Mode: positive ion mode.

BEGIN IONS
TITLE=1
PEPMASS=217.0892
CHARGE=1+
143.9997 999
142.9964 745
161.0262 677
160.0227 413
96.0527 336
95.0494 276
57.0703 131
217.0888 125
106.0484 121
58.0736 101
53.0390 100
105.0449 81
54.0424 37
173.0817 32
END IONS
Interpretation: Probably not a sample metabolite as such: magnesium adduct ion, MgC4H16N3O4Na+. RT 11.8 min. CE 30.

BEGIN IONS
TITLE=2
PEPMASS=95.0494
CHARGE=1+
95.0494 999 C6H7O+ (precursor)
53.0390 105 C4H5+ loss of C2H2O
67.0544 81 C5H7+ loss of CO
77.0385 21 C6H5+ loss of H2O
63.0462 18
END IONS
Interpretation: Likely formula C6H6O ([M+H]+, ion C6H7O+). RT 11.8 min. CE 30.
Possible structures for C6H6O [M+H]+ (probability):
- 43% Phenol, Oc1ccccc1
- 57% not listed

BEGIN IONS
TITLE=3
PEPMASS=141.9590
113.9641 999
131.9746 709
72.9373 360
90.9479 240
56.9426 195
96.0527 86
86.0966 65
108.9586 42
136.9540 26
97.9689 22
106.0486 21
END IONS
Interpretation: Reads as inorganic or metal-containing ion. RT 11.8 min. CE 30.

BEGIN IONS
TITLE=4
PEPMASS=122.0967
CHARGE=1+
122.0967 999 C8H12N+ (precursor)
94.0656 12 C6H8N+ loss of C2H4
108.9163 6
END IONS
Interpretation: Likely formula C8H11N ([M+H]+, ion C8H12N+). A better scan would help confirm this. RT 11.8 min. CE 30.
Possible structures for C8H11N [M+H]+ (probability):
- 23% N-ethylaniline, CCNc1ccccc1
- 3% 2-Ethylaniline, CCc1ccccc1N
- 74% not listed

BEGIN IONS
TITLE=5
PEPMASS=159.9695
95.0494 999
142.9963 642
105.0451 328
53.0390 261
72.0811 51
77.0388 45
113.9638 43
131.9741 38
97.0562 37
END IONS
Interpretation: Unassigned. RT 11.8 min. CE 30.

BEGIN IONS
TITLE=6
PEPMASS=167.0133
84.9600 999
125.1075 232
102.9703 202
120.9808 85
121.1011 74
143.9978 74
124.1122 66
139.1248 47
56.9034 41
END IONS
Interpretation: Probably not a sample metabolite as such: calcium adduct ion, CaC5H7N2O2+. RT 11.8 min. CE 30.

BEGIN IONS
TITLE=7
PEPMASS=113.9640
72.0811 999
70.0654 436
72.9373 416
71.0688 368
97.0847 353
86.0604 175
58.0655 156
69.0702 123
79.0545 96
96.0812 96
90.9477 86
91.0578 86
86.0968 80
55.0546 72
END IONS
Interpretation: No confident match or formula. The spectrum may be mixed. RT 11.8 min. CE 30.

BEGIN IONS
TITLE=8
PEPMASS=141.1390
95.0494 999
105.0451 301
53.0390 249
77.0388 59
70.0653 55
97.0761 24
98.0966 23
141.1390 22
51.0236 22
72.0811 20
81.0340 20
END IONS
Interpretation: Likely formula C8H16N2 ([M+H]+, ion C8H17N2+). Much of the strong signal is not assigned to this ion. The spectrum may be mixed. RT 11.8 min. CE 30.

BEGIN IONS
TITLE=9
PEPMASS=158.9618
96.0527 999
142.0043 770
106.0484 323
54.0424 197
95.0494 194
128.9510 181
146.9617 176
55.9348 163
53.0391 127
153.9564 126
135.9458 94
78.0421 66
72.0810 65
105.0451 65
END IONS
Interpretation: No confident match or formula. The spectrum may be mixed. RT 11.8 min. CE 30.

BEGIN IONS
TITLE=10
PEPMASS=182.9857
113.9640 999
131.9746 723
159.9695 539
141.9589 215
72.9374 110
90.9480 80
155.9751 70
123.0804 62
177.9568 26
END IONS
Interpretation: Reads as inorganic or metal-containing ion. RT 11.8 min. CE 30.

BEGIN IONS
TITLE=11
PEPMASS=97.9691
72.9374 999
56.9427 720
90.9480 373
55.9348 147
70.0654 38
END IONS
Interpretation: Reads as inorganic or metal-containing ion. RT 11.8 min. CE 30.

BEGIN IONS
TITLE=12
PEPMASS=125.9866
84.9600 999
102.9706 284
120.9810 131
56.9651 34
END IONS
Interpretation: Probably not a sample metabolite as such: calcium adduct ion, CaC3H4NO2+. RT 11.8 min. CE 30.

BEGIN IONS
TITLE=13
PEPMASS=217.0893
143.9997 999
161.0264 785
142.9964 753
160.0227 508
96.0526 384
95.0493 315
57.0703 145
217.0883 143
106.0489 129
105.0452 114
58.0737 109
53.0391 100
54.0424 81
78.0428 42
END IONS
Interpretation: Probably not a sample metabolite as such: magnesium adduct ion, MgC4H16N3O4Na+. RT 11.8 min. CE 30.

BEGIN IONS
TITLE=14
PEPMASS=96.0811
96.0811 999 C6H10N+ (precursor)
81.0575 213
79.0544 73 C6H7+ loss of NH3
54.9474 40
END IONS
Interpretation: Tentatively 2,5-Dimethyl-1H-pyrrole, Cc1ccc(C)[nH]1 (C6H9N, [M+H]+). RT 11.9 min. CE 30.
Possible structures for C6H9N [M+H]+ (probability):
- 63% 2,5-Dimethyl-1H-pyrrole, Cc1ccc(C)[nH]1
- 7% 2,4-dimethyl-1H-pyrrole, Cc1c[nH]c(C)c1
- 30% not listed

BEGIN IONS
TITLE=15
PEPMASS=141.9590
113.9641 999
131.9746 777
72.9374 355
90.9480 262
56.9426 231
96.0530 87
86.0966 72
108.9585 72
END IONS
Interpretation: Reads as inorganic or metal-containing ion. RT 11.9 min. CE 30.

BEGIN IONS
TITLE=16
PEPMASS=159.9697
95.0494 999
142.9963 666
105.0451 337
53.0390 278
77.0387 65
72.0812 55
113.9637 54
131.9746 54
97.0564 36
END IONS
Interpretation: No annotation. RT 11.9 min. CE 30.

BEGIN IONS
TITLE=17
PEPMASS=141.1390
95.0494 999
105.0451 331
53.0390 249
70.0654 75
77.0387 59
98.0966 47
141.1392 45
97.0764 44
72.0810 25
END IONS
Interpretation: Likely formula C8H16N2 ([M+H]+, ion C8H17N2+). Much of the strong signal is not assigned to this ion. The spectrum may be mixed. RT 11.9 min. CE 30.

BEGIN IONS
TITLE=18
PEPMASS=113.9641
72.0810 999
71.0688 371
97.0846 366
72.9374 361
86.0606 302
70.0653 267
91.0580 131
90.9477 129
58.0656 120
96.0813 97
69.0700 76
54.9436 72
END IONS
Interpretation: No confident match or formula. The spectrum may be mixed. RT 11.9 min. CE 30.

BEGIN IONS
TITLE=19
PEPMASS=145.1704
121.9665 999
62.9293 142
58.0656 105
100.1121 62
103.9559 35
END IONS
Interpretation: Tentative composition C8H21N2+. Much of the strong signal is not assigned to this ion. The spectrum may be mixed. RT 11.9 min. CE 30.

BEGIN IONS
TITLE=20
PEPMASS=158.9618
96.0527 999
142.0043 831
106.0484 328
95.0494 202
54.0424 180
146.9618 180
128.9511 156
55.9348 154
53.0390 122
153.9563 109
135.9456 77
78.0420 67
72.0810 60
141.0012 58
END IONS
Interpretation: Not annotated. The spectrum may be mixed. RT 11.9 min. CE 30.

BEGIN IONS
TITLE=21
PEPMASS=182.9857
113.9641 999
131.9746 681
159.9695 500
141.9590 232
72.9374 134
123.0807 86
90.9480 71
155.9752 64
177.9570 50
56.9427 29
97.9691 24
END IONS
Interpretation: Reads as inorganic or metal-containing ion. RT 11.9 min. CE 30.

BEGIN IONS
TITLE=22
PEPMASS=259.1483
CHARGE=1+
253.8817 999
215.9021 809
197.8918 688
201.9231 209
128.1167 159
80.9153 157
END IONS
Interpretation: Reads as inorganic or metal-containing ion. A better scan would help confirm this. RT 11.9 min. CE 30.

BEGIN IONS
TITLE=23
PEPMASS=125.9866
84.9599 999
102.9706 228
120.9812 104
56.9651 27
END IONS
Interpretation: Probably not a sample metabolite as such: calcium adduct ion, CaC3H4NO2+. RT 11.9 min. CE 30.

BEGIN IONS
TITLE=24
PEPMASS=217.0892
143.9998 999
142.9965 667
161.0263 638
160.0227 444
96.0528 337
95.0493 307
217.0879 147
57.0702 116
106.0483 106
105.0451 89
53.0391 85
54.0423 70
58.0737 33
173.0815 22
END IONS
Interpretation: Probably not a sample metabolite as such: magnesium adduct ion, MgC4H16N3O4Na+. RT 11.9 min. CE 30.

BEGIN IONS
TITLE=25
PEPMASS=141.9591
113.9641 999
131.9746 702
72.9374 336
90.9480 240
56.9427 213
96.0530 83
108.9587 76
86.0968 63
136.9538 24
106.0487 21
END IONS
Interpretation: Reads as inorganic or metal-containing ion. RT 11.9 min. CE 30.

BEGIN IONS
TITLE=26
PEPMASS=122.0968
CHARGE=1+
122.0968 999 C8H12N+ (precursor)
79.0541 8 C6H7+ loss of C2H5N
94.0653 7 C6H8N+ loss of C2H4
107.0736 7 C7H9N+•
71.9476 5
END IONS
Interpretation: Likely formula C8H11N ([M+H]+, ion C8H12N+). RT 11.9 min. CE 30.
Possible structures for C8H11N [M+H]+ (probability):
- 37% 5-Ethyl-2-methylpyridine, CCc1ccc(C)nc1
- 12% 2-Ethyl-5-methylpyridine, CCc1ccc(C)cn1
- 10% 2,4,6-Trimethylpyridine, Cc1cc(C)nc(C)c1
- 4% 2-ethyl-6-methylpyridine, CCc1cccc(C)n1
- 37% not listed

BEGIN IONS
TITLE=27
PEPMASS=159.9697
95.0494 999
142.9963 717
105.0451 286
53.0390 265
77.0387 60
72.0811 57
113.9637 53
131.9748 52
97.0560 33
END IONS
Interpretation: No confident match or formula. RT 11.9 min. CE 30.

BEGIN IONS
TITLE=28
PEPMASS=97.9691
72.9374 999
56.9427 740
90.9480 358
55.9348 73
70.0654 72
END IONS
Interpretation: Reads as inorganic or metal-containing ion. RT 11.9 min. CE 30.

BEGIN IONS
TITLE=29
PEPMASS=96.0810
96.0810 999 C6H10N+ (precursor)
81.0576 216
79.0544 52 C6H7+ loss of NH3
54.9474 31
END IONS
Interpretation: Tentatively 2,5-Dimethyl-1H-pyrrole, Cc1ccc(C)[nH]1 (C6H9N, [M+H]+). RT 11.9 min. CE 30.
Possible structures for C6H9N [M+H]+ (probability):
- 63% 2,5-Dimethyl-1H-pyrrole, Cc1ccc(C)[nH]1
- 7% 2,4-dimethyl-1H-pyrrole, Cc1c[nH]c(C)c1
- 30% not listed

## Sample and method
Mass spectrometer: Thermo Q Exactive Plus Orbitrap
Study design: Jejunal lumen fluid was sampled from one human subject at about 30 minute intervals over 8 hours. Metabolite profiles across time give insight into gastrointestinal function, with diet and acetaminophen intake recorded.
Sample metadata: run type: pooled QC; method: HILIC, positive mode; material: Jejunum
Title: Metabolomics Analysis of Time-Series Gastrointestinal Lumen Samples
